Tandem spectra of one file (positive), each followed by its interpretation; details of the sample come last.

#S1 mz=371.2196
57.070:101[C4H9+] 61.076:286[C2H9N2+] 71.086:138[C5H11+] 101.060:380[C5H9O2+] 106.065:999[C7H8N+] 111.044:346[C6H7O2+] 129.055:428 147.066:224 192.114:207[C10H14N3O+] 199.123:952[C13H15N2+] 225.103:183[C14H13N2O+] 285.171:385[C16H21N4O+ (C3H6N2O lost)] 296.102:99 311.151:92[C17H19N4O2+ (C2H8N2 lost)]
Which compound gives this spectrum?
Tentatively CN(C)NC(=O)Nc1ccc(Cc2ccc(NC(=O)NN(C)C)cc2)cc1 (C19H26N6O2, [M+H]+). Confidence 0.53. It comes off at 862 s.
Possible structures for C19H26N6O2 [M+H]+ (probability): 0.53 CN(C)NC(=O)Nc1ccc(Cc2ccc(NC(=O)NN(C)C)cc2)cc1; 0.47 other

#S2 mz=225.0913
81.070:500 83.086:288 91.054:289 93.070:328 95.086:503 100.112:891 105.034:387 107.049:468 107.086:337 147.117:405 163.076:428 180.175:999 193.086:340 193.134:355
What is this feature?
Tentative composition C15H13O2+. A better scan would help confirm this. It comes off at 863 s.

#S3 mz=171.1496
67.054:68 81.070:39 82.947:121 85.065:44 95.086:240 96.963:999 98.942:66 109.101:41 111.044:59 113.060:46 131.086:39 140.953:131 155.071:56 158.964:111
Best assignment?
The ion is C9H19N2O+. A better scan would help confirm this. Some main peaks are unassigned, so the spectrum may be mixed. It comes off at 867 s.

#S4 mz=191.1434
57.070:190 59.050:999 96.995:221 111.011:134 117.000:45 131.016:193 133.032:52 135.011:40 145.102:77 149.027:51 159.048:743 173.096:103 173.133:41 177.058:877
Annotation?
Tentative composition C13H19O+. Some main peaks are unassigned, so the spectrum may be mixed. It comes off at 874 s.

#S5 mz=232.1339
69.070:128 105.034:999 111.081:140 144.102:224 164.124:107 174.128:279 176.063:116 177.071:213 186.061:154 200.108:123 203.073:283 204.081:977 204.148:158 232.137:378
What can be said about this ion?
Precursor loses CH4O to 200.108. By mass alone: 174.128 C12H16N+, 111.081 C7H11O+, 69.070 C5H9+. It comes off at 875 s.

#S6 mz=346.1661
81.070:227[C6H9+] 88.076:356 91.055:259[C7H7+] 95.086:230[C7H11+] 105.070:322[C8H9+] 106.086:291 107.049:448[C7H7O+] 121.065:386[C8H9O+] 121.101:264[C9H13+] 133.065:305[C9H9O+] 145.065:318[C10H9O+] 149.060:375[C9H9O2+] 171.011:295 328.284:999
Which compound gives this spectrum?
Tentative composition C19H24NO5+. This spectrum alone may not be enough to confirm it. Confidence 0.71. It comes off at 876 s.

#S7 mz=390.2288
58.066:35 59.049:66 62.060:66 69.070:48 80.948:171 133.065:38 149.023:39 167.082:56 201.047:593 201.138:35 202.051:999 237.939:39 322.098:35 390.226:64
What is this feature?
By mass alone: 167.082 C8H11N2O2+, 62.060 C2H8NO+, 59.049 C3H7O+. It comes off at 878 s.

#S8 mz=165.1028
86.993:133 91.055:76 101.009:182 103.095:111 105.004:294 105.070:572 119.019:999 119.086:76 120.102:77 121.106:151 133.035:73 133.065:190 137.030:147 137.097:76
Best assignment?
Tentative composition C9H13N2O+. This spectrum alone may not be enough to confirm it. It comes off at 884 s.

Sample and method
Instrument: Q Exactive
Preparation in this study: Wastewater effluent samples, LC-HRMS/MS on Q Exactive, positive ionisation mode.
Method: positive mode LC-MS/MS Q Exactive
Material: wastewater effluent
Title: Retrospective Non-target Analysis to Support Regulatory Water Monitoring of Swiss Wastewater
